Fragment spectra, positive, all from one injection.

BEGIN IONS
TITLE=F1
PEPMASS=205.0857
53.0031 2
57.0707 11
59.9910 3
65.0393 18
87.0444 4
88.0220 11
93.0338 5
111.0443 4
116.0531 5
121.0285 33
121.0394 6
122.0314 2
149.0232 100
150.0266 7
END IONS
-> [M+H-H2O]+ of C12H14O4; probably Monobutyl phthalate, CCCCOC(=O)c1ccccc1C(=O)O or a near isomer. Likely class: Benzene and substituted derivatives. Confidence 0.87. tR 15.4 min. CE 55.
Peak formulas, by exact mass: m/z 57.0707 C4H9+ (loss of C8H4O3); m/z 65.0393 C5H5+ (loss of C7H8O3); m/z 87.0444 C4H7O2+ (loss of C8H6O); m/z 93.0338 C6H5O+ (loss of C6H8O2); m/z 111.0443 C6H7O2+ (loss of C6H6O); m/z 121.0285 C7H5O2+ (loss of C5H8O); m/z 149.0232 C8H5O3+ (loss of C4H8)
Ranked candidates for C12H14O4 [M+H-H2O]+: Monobutyl phthalate, CCCCOC(=O)c1ccccc1C(=O)O 45%; other 55%

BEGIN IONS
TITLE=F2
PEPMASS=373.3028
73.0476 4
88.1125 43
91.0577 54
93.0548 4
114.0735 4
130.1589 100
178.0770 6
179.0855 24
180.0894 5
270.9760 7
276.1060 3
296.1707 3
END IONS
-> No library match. Formula: undetermined. Low-mass fragments fit 130.1589 C8H20N+, 88.1125 C5H14N+. tR 15.5 min. CE 55.

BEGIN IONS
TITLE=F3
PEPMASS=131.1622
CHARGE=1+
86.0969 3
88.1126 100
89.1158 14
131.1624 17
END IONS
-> The ion is C8H20N+. What was isolated is the M+1 isotope of that ion. Confidence 0.98. tR 15.8 min. CE 55.

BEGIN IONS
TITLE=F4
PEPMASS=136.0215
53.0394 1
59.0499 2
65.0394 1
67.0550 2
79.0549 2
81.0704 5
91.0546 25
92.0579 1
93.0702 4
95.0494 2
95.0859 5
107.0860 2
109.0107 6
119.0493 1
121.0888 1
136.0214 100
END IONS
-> Best ion formula, uncertain: C7H6NS+. tR 15.8 min. CE 55.

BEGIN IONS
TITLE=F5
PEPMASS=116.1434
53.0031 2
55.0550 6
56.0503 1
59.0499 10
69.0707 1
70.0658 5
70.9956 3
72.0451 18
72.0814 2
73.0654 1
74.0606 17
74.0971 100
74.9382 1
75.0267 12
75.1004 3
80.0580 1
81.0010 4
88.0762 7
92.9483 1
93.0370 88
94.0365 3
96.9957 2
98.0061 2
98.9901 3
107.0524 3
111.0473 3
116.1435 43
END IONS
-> C7H18N+; most likely C7H17N as [M+H]+. No structure assigned. tR 15.9 min. CE 55.

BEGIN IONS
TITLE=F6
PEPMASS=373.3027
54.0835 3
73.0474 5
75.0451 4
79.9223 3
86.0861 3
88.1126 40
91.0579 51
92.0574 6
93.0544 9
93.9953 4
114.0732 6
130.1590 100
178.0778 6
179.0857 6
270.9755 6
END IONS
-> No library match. Formula: undetermined. Low-mass fragments fit 130.1590 C8H20N+, 93.0544 C3H9O3+, 88.1126 C5H14N+. tR 15.9 min. CE 55.

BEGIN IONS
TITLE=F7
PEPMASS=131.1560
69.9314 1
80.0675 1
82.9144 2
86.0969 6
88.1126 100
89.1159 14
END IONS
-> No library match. Formula: undetermined. Low-mass fragments fit 88.1126 C5H14N+, 86.0969 C5H12N+. The spectrum may be mixed. tR 16.0 min. CE 55.

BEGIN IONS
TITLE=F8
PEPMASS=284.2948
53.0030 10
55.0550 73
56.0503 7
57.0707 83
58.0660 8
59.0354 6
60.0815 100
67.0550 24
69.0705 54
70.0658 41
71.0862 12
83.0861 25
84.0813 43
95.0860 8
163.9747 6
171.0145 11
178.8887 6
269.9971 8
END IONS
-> C18H38NO+; most likely C18H37NO as [M+H]+. No structure assigned. Confidence 0.84. tR 16.0 min. CE 55.
Peak formulas, by exact mass: m/z 55.0550 C4H7+; m/z 56.0503 C3H6N+; m/z 57.0707 C4H9+; m/z 58.0660 C3H8N+; m/z 60.0815 C3H10N+; m/z 67.0550 C5H7+; m/z 69.0705 C5H9+; m/z 70.0658 C4H8N+; m/z 71.0862 C5H11+; m/z 83.0861 C6H11+; m/z 84.0813 C5H10N+; m/z 95.0860 C7H11+ (loss of C11H27NO)
Ranked candidates for C18H37NO [M+H]+: N-octadecylidenehydroxylamine, CCCCCCCCCCCCCCCCCC=NO 18%; other 82%

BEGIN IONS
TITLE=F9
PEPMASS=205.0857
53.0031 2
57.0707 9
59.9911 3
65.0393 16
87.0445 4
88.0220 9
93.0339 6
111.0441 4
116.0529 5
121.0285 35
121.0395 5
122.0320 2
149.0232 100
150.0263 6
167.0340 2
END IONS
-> [M+H-H2O]+ of C12H14O4; probably Monobutyl phthalate, CCCCOC(=O)c1ccccc1C(=O)O or a near isomer. Confidence 0.87. tR 16.1 min. CE 55.
Peak formulas, by exact mass: m/z 57.0707 C4H9+ (loss of C8H4O3); m/z 65.0393 C5H5+ (loss of C7H8O3); m/z 93.0339 C6H5O+ (loss of C6H8O2); m/z 111.0441 C6H7O2+ (loss of C6H6O); m/z 121.0285 C7H5O2+ (loss of C5H8O); m/z 149.0232 C8H5O3+ (loss of C4H8)
Ranked candidates for C12H14O4 [M+H-H2O]+: Monobutyl phthalate, CCCCOC(=O)c1ccccc1C(=O)O 45%; other 55%

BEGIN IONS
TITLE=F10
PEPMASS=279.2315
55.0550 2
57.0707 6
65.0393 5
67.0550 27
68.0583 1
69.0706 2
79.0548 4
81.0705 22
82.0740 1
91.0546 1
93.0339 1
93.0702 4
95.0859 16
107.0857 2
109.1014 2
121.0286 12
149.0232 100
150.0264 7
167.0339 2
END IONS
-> The ion is C18H31O2+. Much of the strong signal is not assigned to this ion. The spectrum may be mixed. tR 16.1 min. CE 55.

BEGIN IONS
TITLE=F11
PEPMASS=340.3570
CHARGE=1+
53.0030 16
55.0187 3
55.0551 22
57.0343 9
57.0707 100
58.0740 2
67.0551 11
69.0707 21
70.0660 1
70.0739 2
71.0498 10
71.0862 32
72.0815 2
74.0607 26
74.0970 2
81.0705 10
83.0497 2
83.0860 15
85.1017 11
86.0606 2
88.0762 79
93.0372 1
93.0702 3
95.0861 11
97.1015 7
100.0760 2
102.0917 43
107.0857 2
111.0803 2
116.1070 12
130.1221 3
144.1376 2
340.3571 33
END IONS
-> [M+H]+ of C22H45NO; a weak lead is Docosanamide, CCCCCCCCCCCCCCCCCCCCCC(N)=O or something close to it. Likely class: Fatty Acyls. Confidence 0.64. tR 16.1 min. CE 55.
Peak formulas, by exact mass: m/z 55.0551 C4H7+; m/z 57.0343 C3H5O+; m/z 57.0707 C4H9+; m/z 67.0551 C5H7+; m/z 69.0707 C5H9+; m/z 71.0498 C4H7O+; m/z 71.0862 C5H11+; m/z 74.0607 C3H8NO+; m/z 81.0705 C6H9+; m/z 83.0860 C6H11+; m/z 85.1017 C6H13+; m/z 88.0762 C4H10NO+; m/z 95.0861 C7H11+; m/z 97.1015 C7H13+; m/z 102.0917 C5H12NO+; m/z 116.1070 C6H14NO+; m/z 340.3571 C22H46NO+ (precursor)
Ranked candidates for C22H45NO [M+H]+: Docosanamide, CCCCCCCCCCCCCCCCCCCCCC(N)=O 64%; other 36%

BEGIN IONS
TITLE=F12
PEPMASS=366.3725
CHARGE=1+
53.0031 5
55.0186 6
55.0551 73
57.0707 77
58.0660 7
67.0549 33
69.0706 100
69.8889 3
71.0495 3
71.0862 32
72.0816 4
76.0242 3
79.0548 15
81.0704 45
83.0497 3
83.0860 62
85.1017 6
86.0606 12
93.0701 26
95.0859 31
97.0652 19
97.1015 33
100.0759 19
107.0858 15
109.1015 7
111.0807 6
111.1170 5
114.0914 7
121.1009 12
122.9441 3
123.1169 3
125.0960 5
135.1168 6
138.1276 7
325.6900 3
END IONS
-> C24H48NO+; most likely C24H47NO as [M+H]+. No structure assigned. Confidence 0.87. tR 16.2 min. CE 55.
Peak formulas, by exact mass: m/z 53.0031 C3HO+; m/z 55.0186 C3H3O+; m/z 55.0551 C4H7+; m/z 57.0707 C4H9+; m/z 58.0660 C3H8N+; m/z 67.0549 C5H7+; m/z 69.0706 C5H9+; m/z 71.0862 C5H11+; m/z 72.0816 C4H10N+; m/z 79.0548 C6H7+; m/z 81.0704 C6H9+; m/z 83.0860 C6H11+; m/z 85.1017 C6H13+; m/z 86.0606 C4H8NO+; m/z 93.0701 C7H9+; m/z 95.0859 C7H11+; m/z 97.0652 C6H9O+; m/z 97.1015 C7H13+; m/z 100.0759 C5H10NO+; m/z 107.0858 C8H11+; m/z 109.1015 C8H13+; m/z 111.0807 C7H11O+; m/z 111.1170 C8H15+; m/z 114.0914 C6H12NO+; m/z 121.1009 C9H13+; m/z 125.0960 C8H13O+; m/z 135.1168 C10H15+; m/z 138.1276 C9H16N+

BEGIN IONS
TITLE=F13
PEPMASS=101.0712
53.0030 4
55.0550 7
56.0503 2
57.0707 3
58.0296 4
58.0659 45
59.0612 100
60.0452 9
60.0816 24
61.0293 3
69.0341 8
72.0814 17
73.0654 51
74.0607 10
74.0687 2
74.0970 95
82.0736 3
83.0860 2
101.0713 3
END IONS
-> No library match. Formula: undetermined. Mass differences fit C2H2O to 59.0612, HNCO to 58.0659. The spectrum may be mixed. tR 16.2 min. CE 55.

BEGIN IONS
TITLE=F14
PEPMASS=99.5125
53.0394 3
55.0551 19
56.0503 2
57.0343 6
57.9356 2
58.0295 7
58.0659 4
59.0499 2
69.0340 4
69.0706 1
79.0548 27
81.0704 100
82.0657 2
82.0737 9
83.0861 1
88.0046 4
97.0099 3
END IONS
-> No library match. Formula: undetermined. The spectrum may be mixed. tR 16.2 min. CE 55.

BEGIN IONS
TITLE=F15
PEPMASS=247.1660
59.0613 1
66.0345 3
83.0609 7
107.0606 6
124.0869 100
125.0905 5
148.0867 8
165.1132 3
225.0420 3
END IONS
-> Best ion formula, uncertain: C12H19N6+. Confidence 0.74. tR 16.3 min. CE 55.
Peak formulas, by exact mass: m/z 83.0609 C4H7N2+ (loss of C8H12N4); m/z 107.0606 C6H7N2+ (loss of C6H12N4); m/z 124.0869 C6H10N3+ (loss of C6H9N3); m/z 148.0867 C8H10N3+ (loss of C4H9N3)

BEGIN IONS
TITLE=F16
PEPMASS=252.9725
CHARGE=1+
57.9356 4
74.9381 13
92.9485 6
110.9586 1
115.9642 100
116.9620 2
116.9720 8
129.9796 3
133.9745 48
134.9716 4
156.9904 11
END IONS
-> Reads as inorganic or metal-containing ion. Confidence 0.80. tR 16.4 min. CE 55.

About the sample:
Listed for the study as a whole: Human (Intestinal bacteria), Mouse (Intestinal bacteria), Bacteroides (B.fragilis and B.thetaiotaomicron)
MS platform: Thermo Q-Exactive HF
Study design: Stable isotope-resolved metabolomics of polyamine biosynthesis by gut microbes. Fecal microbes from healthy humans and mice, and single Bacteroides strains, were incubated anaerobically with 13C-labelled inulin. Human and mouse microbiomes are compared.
Material: culture medium supernatant
Method: Fmoc-derivatization-LC-HRMS
Treatment: 13C-labelled inulin tracer
Time: 24 h
Study: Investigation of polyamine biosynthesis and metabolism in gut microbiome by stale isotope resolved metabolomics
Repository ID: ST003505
